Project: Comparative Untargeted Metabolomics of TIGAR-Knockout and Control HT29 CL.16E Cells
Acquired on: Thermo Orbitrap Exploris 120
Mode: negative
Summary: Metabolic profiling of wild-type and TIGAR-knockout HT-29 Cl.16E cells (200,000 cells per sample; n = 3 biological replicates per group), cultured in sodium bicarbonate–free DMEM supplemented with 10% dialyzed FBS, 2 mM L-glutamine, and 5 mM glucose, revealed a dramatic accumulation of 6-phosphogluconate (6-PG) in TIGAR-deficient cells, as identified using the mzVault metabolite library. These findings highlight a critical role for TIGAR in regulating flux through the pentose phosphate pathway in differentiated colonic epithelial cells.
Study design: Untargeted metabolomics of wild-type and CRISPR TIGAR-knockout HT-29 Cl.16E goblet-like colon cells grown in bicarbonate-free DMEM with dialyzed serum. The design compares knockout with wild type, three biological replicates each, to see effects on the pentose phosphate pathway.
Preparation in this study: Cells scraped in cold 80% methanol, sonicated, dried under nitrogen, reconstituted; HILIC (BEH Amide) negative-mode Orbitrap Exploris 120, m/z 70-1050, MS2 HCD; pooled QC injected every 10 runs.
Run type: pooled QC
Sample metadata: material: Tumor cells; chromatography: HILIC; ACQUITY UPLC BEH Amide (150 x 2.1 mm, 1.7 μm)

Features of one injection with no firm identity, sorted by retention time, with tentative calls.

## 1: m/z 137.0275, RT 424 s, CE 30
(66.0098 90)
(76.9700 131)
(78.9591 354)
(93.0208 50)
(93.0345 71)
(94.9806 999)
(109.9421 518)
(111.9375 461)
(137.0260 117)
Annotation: Reads as inorganic or metal-containing ion. Confidence 0.80. The spectrum may be mixed.

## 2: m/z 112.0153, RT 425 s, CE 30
(41.0145 504)
(41.9985 999) <CNO- (loss of C2H2N2O)>
(68.0015 422) <C2N2O-•>
(68.0253 161)
(68.9957 658)
(85.0295 153)
(95.9521 158)
(112.0149 508) <precursor>
Annotation: C3H2N3O2-; most likely C3H3N3O2 as [M-H]-. No structure assigned. Confidence 0.88. The spectrum may be mixed.
Structure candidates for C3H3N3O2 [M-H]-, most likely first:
2-amino-1H-imidazole-4,5-dione, NC1=NC(=O)C(=O)N1, p=19%
1H-1,3,5-triazine-2,4-dione, O=c1nc[nH]c(=O)[nH]1, p=10%
2H-1,2,4-triazine-3,5-dione, O=c1cn[nH]c(=O)[nH]1, p=6%
something else, p=65%

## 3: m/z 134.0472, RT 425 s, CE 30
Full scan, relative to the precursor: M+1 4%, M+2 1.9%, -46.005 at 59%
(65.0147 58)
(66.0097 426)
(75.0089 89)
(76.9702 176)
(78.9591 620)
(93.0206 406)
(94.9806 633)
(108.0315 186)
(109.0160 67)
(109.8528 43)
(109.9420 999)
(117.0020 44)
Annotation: Best ion formula, uncertain: C5H4N5-. Some main peaks are unassigned, so the spectrum may be mixed.

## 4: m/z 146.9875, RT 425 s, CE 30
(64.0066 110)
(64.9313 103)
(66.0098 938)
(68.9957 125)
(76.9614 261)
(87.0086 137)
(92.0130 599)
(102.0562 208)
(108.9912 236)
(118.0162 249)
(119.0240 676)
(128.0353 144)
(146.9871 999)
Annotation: By mass alone: 87.0086 C3H3O3-. The spectrum may be mixed.

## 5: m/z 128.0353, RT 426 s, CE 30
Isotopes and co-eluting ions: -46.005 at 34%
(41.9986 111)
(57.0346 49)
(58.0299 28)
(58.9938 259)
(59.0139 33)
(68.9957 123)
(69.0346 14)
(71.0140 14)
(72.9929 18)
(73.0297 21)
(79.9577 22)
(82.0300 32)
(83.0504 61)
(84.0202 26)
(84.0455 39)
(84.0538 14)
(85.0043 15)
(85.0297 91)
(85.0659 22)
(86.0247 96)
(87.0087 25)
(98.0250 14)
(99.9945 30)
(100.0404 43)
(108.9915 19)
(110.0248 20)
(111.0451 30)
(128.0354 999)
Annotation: The ion is C5H6NO3-.

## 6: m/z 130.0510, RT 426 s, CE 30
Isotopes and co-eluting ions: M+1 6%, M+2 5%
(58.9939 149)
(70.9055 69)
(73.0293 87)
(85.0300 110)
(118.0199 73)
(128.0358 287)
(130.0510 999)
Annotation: The ion is C5H8NO3-.

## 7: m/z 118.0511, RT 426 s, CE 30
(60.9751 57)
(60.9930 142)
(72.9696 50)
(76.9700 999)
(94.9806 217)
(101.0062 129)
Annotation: C4H8NO3-; most likely C4H9NO3 as [M-H]-. No structure assigned. Some main peaks are unassigned, so the spectrum may be mixed. The spectrum may be mixed.

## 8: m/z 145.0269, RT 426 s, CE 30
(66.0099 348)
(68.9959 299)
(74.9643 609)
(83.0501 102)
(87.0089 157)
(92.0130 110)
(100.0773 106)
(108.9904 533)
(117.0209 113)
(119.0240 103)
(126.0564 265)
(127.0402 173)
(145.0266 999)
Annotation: By mass alone: 87.0089 C3H3O3-. The spectrum may be mixed.
